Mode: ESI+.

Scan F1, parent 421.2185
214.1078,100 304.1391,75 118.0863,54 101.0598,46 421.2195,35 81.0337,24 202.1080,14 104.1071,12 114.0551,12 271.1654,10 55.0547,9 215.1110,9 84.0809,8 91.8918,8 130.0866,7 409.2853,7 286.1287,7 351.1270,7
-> Formula candidates: C18H33N2O9+ (83% of fragment height). Under C18H33N2O9+: fragment formulas: 304.1391 C13H22NO7+, 286.1287 C13H20NO6+, 271.1654 C13H23N2O4+, 214.1078 C10H16NO4+, 202.1080 C9H16NO4+, 130.0866 C6H12NO2+, 118.0863 C5H12NO2+, 114.0551 C5H8NO2+, 104.1071 C5H14NO+, 101.0598 C5H9O2+, 84.0809 C5H10N+, 81.0337 C5H5O+, 55.0547 C4H7+. Retention time: 1.2 min.

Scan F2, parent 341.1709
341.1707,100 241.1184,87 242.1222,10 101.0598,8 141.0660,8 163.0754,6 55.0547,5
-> Best ion formula, uncertain: C16H25N2O6+. This ion alone may not settle the call. Retention time: 1.2 min.
Fragment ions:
- 55.0547 = C4H7+
- 101.0598 = C5H9O2+
- 141.0660 = C6H9N2O2+
- 163.0754 = C10H11O2+ (C6H14N2O4 lost)
- 241.1184 = C11H17N2O4+ (C5H8O2 lost)
- 341.1707 = C16H25N2O6+ (precursor)

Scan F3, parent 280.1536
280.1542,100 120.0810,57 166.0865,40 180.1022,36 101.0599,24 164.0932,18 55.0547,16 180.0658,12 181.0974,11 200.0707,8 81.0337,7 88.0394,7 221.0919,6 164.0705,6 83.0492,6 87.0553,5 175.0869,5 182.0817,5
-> Best ion formula, uncertain: C15H22NO4+. Retention time: 1.2 min.
Fragment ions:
- 55.0547 = C4H7+
- 81.0337 = C5H5O+ (C10H17NO3 lost)
- 83.0492 = C5H7O+ (C10H15NO3 lost)
- 88.0394 = C3H6NO2+ (C12H16O2 lost)
- 101.0599 = C5H9O2+ (C10H13NO2 lost)
- 120.0810 = C8H10N+ (C7H12O4 lost)
- 164.0705 = C9H10NO2+ (C6H12O2 lost)
- 166.0865 = C9H12NO2+ (C6H10O2 lost)
- 180.0658 = C9H10NO3+ (C6H12O lost)
- 180.1022 = C10H14NO2+ (C5H8O2 lost)
- 182.0817 = C9H12NO3+ (C6H10O lost)
- 200.0707 = C12H10NO2+ (C3H12O2 lost)
- 280.1542 = C15H22NO4+ (precursor)

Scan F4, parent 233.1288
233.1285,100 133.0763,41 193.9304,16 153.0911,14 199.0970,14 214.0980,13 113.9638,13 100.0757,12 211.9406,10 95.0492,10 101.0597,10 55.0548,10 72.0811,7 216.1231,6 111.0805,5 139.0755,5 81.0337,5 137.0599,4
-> Best ion formula, uncertain: C13H17N2O2+. Retention time: 1.2 min.
Fragment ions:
- 55.0548 = C4H7+ (C9H10N2O2 lost)
- 72.0811 = C4H10N+ (C9H7NO2 lost)
- 81.0337 = C5H5O+ (C8H12N2O lost)
- 95.0492 = C6H7O+ (C7H10N2O lost)
- 100.0757 = C5H10NO+ (C8H7NO lost)
- 101.0597 = C5H9O2+ (C8H8N2 lost)
- 111.0805 = C7H11O+ (C6H6N2O lost)
- 133.0763 = C8H9N2+ (C5H8O2 lost)
- 137.0599 = C8H9O2+ (C5H8N2 lost)
- 139.0755 = C8H11O2+ (C5H6N2 lost)
- 153.0911 = C9H13O2+ (C4H4N2 lost)
- 233.1285 = C13H17N2O2+ (precursor)

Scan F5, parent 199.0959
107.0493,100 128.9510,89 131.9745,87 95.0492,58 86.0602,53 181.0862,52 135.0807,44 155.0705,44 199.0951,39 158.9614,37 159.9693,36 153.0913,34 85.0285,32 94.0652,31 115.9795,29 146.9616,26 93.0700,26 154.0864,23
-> The ion is C10H15O4+. This scan alone may not settle the call. Retention time: 1.2 min.
Fragment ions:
- 85.0285 = C4H5O2+ (C6H10O2 lost)
- 93.0700 = C7H9+ (C3H6O4 lost)
- 95.0492 = C6H7O+ (C4H8O3 lost)
- 107.0493 = C7H7O+ (C3H8O3 lost)
- 135.0807 = C9H11O+ (CH2O2 + H2O lost)
- 153.0913 = C9H13O2+ (CH2O2 lost)
- 155.0705 = C8H11O3+ (C2H4O lost)
- 181.0862 = C10H13O3+ (H2O lost)
- 199.0951 = C10H15O4+ (precursor)

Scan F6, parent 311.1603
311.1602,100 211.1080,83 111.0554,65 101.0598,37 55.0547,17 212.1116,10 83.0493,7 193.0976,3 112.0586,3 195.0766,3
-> The ion is C15H23N2O5+. Class: Carboxylic acids and derivatives. This scan alone may not settle the call. Retention time: 1.2 min.
Fragment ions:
- 55.0547 = C4H7+
- 83.0493 = C5H7O+
- 101.0598 = C5H9O2+
- 111.0554 = C5H7N2O+
- 193.0976 = C10H13N2O2+ (C5H10O3 lost)
- 211.1080 = C10H15N2O3+ (C5H8O2 lost)
- 311.1602 = C15H23N2O5+ (precursor)

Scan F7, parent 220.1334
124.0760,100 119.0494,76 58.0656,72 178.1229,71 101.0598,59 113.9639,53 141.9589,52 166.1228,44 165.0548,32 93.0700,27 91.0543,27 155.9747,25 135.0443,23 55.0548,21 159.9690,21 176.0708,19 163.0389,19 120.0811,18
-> Best ion formula, uncertain: C13H18NO2+. Retention time: 1.2 min.
Fragment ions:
- 55.0548 = C4H7+ (C9H11NO2 lost)
- 58.0656 = C3H8N+ (C10H10O2 lost)
- 91.0543 = C7H7+ (C6H11NO2 lost)
- 93.0700 = C7H9+ (C6H9NO2 lost)
- 101.0598 = C5H9O2+ (C8H9N lost)
- 119.0494 = C8H7O+ (C5H11NO lost)
- 120.0811 = C8H10N+ (C5H8O2 lost)
- 124.0760 = C7H10NO+ (C6H8O lost)
- 135.0443 = C8H7O2+ (C5H11N lost)
- 166.1228 = C10H16NO+ (C3H2O lost)
- 176.0708 = C10H10NO2+ (C3H8 lost)
- 178.1229 = C11H16NO+ (C2H2O lost)

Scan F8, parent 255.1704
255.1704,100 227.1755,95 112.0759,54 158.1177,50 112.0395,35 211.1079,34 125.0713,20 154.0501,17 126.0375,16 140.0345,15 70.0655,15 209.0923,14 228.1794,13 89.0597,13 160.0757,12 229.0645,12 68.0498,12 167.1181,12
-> Best ion formula, uncertain: C13H23N2O3+. Retention time: 1.2 min.
Fragment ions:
- 68.0498 = C4H6N+ (C9H17NO3 lost)
- 70.0655 = C4H8N+ (C9H15NO3 lost)
- 112.0395 = C5H6NO2+ (C8H17NO lost)
- 112.0759 = C6H10NO+ (C7H13NO2 lost)
- 125.0713 = C6H9N2O+ (C7H14O2 lost)
- 140.0345 = C6H6NO3+ (C7H17N lost)
- 154.0501 = C7H8NO3+ (C6H15N lost)
- 158.1177 = C8H16NO2+ (C5H7NO lost)
- 160.0757 = C10H10NO+ (C3H13NO2 lost)
- 167.1181 = C9H15N2O+ (C4H8O2 lost)
- 211.1079 = C10H15N2O3+ (C3H8 lost)
- 227.1755 = C12H23N2O2+ (CO lost)
- 255.1704 = C13H23N2O3+ (precursor)

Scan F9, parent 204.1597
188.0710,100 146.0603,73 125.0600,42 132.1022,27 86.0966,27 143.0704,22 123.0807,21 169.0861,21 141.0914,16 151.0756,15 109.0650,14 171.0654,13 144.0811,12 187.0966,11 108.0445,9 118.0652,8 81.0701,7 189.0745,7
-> Best ion formula, uncertain: C10H22NO3+. The call may need more than this one scan. Much of the strong signal is not assigned to this ion. Retention time: 1.3 min.

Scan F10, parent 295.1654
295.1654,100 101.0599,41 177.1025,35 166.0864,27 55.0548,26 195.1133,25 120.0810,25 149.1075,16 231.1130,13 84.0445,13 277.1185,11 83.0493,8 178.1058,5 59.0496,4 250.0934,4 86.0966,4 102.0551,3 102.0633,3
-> [M+H]+ of C15H22N2O4; a weak lead is H-Leu-Tyr-OH, CC(C)CC(N)C(=O)NC(Cc1ccc(O)cc1)C(=O)O or something close to it. Class: Carboxylic acids and derivatives. This scan alone may not settle the call. Retention time: 1.3 min.
Structure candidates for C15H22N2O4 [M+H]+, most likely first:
- Ile-Tyr, CCC(C)C(N)C(=O)NC(Cc1ccc(O)cc1)C(=O)O, p=0.06
- H-Leu-Tyr-OH, CC(C)CC(N)C(=O)NC(Cc1ccc(O)cc1)C(=O)O, p=0.04
- none of these, p=0.90
Fragment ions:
- 55.0548 = C4H7+
- 59.0496 = C3H7O+
- 83.0493 = C5H7O+
- 84.0445 = C4H6NO+
- 86.0966 = C5H12N+
- 101.0599 = C5H9O2+ (C10H14N2O2 lost)
- 102.0551 = C4H8NO2+ (C11H15NO2 lost)
- 120.0810 = C8H10N+ (C7H13NO4 lost)
- 149.1075 = C9H13N2+ (C6H10O4 lost)
- 166.0864 = C9H12NO2+ (C6H11NO2 lost)
- 177.1025 = C10H13N2O+ (C5H10O3 lost)
- 195.1133 = C10H15N2O2+ (C5H8O2 lost)
- 231.1130 = C13H15N2O2+ (C2H8O2 lost)
- 295.1654 = C15H23N2O4+ (precursor)

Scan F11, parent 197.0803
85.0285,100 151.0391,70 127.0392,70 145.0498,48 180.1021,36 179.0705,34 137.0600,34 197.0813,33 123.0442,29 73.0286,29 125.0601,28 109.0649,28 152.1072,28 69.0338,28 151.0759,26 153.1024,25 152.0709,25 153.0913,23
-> Mass differences fit H2O to 179.0705, CH2O2 to 151.0759, C2H6O to 151.0391, C2H4O2 to 137.0600. Fragments with one fitting formula: 153.0913 C9H13O2+, 152.0709 C8H10NO2+, 151.0759 C9H11O2+, 145.0498 C6H9O4+, 127.0392 C6H7O3+, 125.0601 C7H9O2+, 123.0442 C7H7O2+, 109.0649 C7H9O+, 85.0285 C4H5O2+, 73.0286 C3H5O2+, 69.0338 C4H5O+. Retention time: 1.3 min.

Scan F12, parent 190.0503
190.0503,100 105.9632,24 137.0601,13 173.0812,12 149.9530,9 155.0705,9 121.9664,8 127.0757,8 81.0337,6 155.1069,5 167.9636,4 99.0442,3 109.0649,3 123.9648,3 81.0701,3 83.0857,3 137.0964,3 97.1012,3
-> Best ion formula, uncertain: C10H8NO3+. This ion alone may not settle the call. Retention time: 1.3 min.

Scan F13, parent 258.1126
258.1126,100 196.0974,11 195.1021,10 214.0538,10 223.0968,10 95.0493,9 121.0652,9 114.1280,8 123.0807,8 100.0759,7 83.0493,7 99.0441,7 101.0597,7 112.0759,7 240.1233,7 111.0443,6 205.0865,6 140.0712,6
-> Likely formula C15H15NO3 ([M+H]+, ion C15H16NO3+). Retention time: 1.3 min.
Fragment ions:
- 83.0493 = C5H7O+ (C10H9NO2 lost)
- 95.0493 = C6H7O+ (C9H9NO2 lost)
- 99.0441 = C5H7O2+ (C10H9NO lost)
- 100.0759 = C5H10NO+ (C10H6O2 lost)
- 101.0597 = C5H9O2+ (C10H7NO lost)
- 111.0443 = C6H7O2+ (C9H9NO lost)
- 112.0759 = C6H10NO+ (C9H6O2 lost)
- 121.0652 = C8H9O+ (C7H7NO2 lost)
- 123.0807 = C8H11O+ (C7H5NO2 lost)
- 140.0712 = C7H10NO2+ (C8H6O lost)
- 205.0865 = C12H13O3+ (C3H3N lost)
- 258.1126 = C15H16NO3+ (precursor)

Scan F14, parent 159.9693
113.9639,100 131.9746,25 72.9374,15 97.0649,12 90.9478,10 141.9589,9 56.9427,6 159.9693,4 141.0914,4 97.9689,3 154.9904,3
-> Likely inorganic or metal-containing ion. Retention time: 1.3 min.

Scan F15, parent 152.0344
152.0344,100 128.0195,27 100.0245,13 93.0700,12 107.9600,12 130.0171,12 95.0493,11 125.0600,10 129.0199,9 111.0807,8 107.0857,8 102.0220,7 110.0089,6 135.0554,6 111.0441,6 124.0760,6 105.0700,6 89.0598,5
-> Fragments with one fitting formula: 89.0598 C4H9O2+. Often a marker: 89.0598 (polyethylene glycol unit); isomers are possible. Retention time: 1.3 min.

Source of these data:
Sample origin: Homo sapiens
Mass spectrometer: Q Exactive
Study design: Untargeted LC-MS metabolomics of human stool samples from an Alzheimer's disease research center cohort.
Sample: material: stool
Study: U19 Stanford ADRC Samples
Keywords: metabolomics, stool samples
